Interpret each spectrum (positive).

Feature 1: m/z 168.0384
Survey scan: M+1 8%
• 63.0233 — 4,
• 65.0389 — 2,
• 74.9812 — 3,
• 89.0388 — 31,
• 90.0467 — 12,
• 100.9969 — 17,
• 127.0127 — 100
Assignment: Composition C9H9ClN+; not identified further. The selected precursor is its M+2 isotope peak. Eluted at 132 s. CE 53.

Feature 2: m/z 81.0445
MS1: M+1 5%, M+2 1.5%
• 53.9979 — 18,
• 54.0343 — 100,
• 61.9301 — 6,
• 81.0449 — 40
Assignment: Ion C4H5N2+, likely [M+H]+ of C4H4N2; structure open. Confidence 0.89. Eluted at 135 s. CE 53.
Possible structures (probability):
  Pyrimidine, c1cncnc1 as [M+H]+ (0.18)
  1H-imidazol-5-ylmethanol, OCc1cnc[nH]1 as [M+H-H2O]+ (0.07)
  Pyrazine, c1cnccn1 as [M+H]+ (0.03)
  not listed (0.72)

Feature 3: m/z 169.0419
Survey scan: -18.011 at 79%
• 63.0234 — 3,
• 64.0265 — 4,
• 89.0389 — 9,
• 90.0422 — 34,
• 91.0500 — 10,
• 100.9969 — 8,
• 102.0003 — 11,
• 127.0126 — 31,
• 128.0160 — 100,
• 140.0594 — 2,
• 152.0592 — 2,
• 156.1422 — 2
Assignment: Tentative composition C9H10ClO+. This ion alone may not settle the call. Some main peaks are unassigned, so the spectrum may be mixed. Eluted at 123 s. CE 53.

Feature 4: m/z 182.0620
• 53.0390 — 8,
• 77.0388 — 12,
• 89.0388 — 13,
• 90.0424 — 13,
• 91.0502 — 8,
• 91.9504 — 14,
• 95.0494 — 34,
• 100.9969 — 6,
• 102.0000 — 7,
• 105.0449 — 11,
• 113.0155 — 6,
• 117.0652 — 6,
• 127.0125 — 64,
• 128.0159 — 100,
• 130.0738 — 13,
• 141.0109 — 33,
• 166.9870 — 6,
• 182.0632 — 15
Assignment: Unassigned. Eluted at 132 s. CE 53.

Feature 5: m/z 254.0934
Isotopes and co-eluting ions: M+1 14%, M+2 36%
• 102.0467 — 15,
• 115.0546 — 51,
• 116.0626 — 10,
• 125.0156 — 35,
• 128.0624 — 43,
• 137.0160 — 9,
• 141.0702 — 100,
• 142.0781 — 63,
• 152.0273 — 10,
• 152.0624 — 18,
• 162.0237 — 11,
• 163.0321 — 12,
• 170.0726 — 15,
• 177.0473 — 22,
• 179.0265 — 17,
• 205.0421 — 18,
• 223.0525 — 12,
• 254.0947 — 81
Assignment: Ion C13H17ClNO2+, likely [M+H]+ of C13H16ClNO2; structure open. Confidence 0.76. Eluted at 135 s. CE 53.
Possible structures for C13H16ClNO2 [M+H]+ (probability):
  4-Hydroxyketamine, CNC1(c2ccccc2Cl)CC(O)CCC1=O (0.13)
  Cyclohexanone, 2-(2-chlorophenyl)-6-hydroxy-2-(methylamino), CNC1(c2ccccc2Cl)CCCC(O)C1=O (0.12)
  CNC1(c2ccccc2Cl)CCC(O)CC1=O (0.09)
  not listed (0.66)

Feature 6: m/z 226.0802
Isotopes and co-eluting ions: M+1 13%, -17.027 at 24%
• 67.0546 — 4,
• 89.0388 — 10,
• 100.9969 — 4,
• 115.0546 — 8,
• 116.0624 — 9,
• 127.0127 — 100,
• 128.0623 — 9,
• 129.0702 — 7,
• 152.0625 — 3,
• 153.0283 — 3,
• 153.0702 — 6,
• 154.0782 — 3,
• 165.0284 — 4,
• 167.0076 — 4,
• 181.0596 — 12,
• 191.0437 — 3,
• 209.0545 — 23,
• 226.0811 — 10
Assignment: Composition C12H15ClNO+; not identified further. The selected precursor is its M+2 isotope peak. Eluted at 125 s. CE 53.

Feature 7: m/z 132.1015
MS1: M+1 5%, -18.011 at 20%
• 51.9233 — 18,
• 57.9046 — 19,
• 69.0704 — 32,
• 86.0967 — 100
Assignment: Ion C6H14NO2+, likely [M+H]+ of C6H13NO2; structure open. Class: Carboxylic acids and derivatives. Confidence 0.90. Eluted at 139 s. CE 53.
Possible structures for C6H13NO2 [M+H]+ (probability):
  Leucine, CC(C)CC(N)C(=O)O (0.34)
  Norleucine, CCCCC(N)C(=O)O (0.08)
  Isoleucine, CCC(C)C(N)C(=O)O (0.08)
  not listed (0.50)

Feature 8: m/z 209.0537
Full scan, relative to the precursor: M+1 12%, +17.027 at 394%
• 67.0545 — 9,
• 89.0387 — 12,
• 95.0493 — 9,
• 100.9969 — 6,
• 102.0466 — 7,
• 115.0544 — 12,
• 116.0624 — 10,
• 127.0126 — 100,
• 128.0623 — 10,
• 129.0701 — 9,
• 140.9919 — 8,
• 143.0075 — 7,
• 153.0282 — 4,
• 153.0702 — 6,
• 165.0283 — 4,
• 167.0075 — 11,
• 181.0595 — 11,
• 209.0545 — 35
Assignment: Composition C12H12ClO+; not identified further. The selected precursor is its M+2 isotope peak. Eluted at 132 s. CE 53.

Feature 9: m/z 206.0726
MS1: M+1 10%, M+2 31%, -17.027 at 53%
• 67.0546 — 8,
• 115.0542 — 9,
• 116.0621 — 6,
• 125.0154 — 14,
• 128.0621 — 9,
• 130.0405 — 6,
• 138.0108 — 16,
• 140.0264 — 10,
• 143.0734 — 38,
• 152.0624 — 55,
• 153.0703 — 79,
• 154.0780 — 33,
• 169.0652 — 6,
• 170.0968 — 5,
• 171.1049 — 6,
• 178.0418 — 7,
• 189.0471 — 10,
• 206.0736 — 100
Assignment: Composition C12H13ClN+; not identified further. This ion alone may not settle the call. Confidence 0.97. Eluted at 135 s. CE 53.

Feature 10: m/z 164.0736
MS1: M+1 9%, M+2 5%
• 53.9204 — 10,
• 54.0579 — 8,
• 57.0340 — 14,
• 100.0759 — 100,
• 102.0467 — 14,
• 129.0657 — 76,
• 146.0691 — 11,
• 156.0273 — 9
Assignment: Composition C6H14NO2S+; not identified further. A better scan would help confirm this. Confidence 0.91. Eluted at 126 s. CE 53.

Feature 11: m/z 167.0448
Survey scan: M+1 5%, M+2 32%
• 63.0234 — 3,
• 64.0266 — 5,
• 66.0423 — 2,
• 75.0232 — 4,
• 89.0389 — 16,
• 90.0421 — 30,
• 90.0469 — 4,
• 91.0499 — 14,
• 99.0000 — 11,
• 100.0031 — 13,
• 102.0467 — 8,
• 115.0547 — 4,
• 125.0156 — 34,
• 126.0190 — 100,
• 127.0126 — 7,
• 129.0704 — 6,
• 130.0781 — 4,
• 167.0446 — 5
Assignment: Composition C9H9ClN+; not identified further. The selected precursor is its M+1 isotope peak. Eluted at 135 s. CE 53.

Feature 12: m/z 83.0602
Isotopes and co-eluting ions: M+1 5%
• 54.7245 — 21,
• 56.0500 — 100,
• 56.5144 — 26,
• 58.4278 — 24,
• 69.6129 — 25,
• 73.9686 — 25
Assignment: Composition C4H7N2+; not identified further. A better scan would help confirm this. Some main peaks are unassigned, so the spectrum may be mixed. Eluted at 138 s. CE 53.

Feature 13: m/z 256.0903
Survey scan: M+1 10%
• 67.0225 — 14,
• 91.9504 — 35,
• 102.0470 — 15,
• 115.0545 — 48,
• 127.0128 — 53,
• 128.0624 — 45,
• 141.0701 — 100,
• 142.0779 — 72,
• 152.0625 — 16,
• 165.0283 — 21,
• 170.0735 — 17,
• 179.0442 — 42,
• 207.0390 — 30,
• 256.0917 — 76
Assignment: Tentative composition C13H17ClNO2+. The selected precursor is its M+2 isotope peak. Confidence 0.67. Eluted at 129 s. CE 53.

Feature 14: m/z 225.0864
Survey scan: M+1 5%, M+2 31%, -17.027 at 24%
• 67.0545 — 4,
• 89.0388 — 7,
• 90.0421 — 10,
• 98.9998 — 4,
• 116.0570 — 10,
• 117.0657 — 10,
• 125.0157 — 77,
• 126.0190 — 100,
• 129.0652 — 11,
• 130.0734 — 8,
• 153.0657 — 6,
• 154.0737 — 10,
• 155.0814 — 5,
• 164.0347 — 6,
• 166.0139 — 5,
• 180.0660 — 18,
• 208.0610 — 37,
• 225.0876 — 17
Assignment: Composition C12H15ClNO+; not identified further. The selected precursor is its M+1 isotope peak. Eluted at 125 s. CE 53.

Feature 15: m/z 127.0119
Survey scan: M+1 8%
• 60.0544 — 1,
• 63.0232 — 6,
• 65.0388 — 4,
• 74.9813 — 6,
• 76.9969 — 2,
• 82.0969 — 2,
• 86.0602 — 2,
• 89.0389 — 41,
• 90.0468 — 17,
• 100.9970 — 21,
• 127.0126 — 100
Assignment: Composition C7H6Cl+; not identified further. The selected precursor is its M+2 isotope peak. Confidence 0.94. Eluted at 132 s. CE 53.

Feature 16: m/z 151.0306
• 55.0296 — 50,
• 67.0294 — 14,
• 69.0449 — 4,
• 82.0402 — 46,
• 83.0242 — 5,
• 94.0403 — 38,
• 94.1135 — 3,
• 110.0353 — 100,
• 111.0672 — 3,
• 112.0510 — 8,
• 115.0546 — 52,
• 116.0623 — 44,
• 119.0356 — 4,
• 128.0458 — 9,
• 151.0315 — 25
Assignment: Tentative composition C9H8Cl+. A better scan would help confirm this. The spectrum may be mixed. Eluted at 126 s. CE 53.

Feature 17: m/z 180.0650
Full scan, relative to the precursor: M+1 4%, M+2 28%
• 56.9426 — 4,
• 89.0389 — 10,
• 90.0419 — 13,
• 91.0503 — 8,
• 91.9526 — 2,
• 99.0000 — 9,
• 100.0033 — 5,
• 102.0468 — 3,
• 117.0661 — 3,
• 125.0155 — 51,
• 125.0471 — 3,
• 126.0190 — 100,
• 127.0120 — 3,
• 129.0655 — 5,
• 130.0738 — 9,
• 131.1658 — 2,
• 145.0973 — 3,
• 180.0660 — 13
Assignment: Composition C11H12Cl+; not identified further. The selected precursor is its M+1 isotope peak. Eluted at 138 s. CE 53.

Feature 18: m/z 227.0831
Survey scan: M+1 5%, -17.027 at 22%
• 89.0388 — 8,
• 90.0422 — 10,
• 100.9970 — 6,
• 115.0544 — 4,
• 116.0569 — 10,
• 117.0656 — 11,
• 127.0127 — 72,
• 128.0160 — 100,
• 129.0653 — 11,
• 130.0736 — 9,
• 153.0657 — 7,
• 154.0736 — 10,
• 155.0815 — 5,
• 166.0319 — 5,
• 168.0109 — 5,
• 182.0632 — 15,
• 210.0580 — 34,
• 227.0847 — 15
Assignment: Reads as iron adduct ion (FeC9H19N2O+). A better scan would help confirm this. Confidence 0.82. Eluted at 132 s. CE 53.

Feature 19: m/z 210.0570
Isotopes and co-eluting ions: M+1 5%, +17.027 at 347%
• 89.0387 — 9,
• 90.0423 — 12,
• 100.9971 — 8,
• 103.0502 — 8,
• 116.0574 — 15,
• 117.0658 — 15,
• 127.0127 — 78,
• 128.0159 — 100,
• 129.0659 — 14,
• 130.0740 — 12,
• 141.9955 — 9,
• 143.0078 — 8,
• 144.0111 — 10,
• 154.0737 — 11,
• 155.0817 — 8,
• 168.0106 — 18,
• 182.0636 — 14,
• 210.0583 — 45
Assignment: Reads as iron adduct ion (FeC9H16NO+). A better scan would help confirm this. Confidence 0.90. Eluted at 135 s. CE 53.

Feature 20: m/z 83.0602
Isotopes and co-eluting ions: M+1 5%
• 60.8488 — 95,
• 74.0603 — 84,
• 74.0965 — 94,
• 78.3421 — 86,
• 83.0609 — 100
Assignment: Tentative composition C4H7N2+. A better scan would help confirm this. Some main peaks are unassigned, so the spectrum may be mixed. Eluted at 138 s. CE 53.

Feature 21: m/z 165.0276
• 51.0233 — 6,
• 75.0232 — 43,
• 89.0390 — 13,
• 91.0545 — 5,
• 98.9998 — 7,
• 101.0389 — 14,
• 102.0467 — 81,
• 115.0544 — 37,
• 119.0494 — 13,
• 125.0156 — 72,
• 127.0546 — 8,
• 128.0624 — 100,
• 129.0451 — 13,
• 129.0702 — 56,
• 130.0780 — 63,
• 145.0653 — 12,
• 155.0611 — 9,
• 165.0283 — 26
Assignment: Ion C10H8Cl+, likely [M+H]+ of C10H7Cl; structure open. The selected precursor is its M+2 isotope peak. Confidence 0.86. The spectrum may be mixed. Eluted at 129 s. CE 53.

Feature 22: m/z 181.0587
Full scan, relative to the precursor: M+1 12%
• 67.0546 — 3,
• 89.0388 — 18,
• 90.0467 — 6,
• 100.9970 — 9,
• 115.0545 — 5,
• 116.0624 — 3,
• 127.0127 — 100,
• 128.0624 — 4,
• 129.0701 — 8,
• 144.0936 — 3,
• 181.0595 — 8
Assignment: Composition C11H12Cl+; not identified further. The selected precursor is its M+2 isotope peak. Eluted at 132 s. CE 53.

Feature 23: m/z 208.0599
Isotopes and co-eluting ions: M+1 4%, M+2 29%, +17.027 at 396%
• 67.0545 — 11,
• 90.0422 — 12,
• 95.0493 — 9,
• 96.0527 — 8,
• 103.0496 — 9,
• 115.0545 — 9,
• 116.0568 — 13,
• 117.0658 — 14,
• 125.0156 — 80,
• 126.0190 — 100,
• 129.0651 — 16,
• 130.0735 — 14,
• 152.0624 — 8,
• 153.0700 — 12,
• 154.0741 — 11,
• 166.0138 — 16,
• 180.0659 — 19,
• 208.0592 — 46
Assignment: Composition C12H12ClO+; not identified further. The selected precursor is its M+1 isotope peak. Eluted at 132 s. CE 53.

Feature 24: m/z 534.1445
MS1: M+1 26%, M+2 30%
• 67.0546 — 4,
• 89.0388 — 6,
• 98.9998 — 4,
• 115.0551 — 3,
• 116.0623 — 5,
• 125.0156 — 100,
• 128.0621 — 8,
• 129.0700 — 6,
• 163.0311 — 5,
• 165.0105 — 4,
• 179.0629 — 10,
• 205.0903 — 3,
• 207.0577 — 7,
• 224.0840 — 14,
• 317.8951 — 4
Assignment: Not annotated. Eluted at 132 s. CE 53.

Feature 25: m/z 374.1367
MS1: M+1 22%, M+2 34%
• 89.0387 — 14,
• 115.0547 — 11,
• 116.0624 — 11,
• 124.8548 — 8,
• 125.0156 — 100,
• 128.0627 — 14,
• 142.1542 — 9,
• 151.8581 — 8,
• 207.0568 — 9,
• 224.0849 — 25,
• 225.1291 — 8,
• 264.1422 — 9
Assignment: Formula candidates: C17H25ClNO6+ 0.10. Eluted at 126 s. CE 53.

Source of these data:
Species: Rattus norvegicus
Instrument: Thermo Q Exactive Orbitrap
Material: serum
Treatment: fluoxetine
Dose: 15 mg/kg/day
Health: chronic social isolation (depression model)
Time: 3 weeks treatment
Sample: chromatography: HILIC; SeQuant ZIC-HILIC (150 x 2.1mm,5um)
Data set: Potential serum metabolite markers and predictive features of depressive-like behavior and effective fluoxetine treatment in chronically socially isolated rats
Repository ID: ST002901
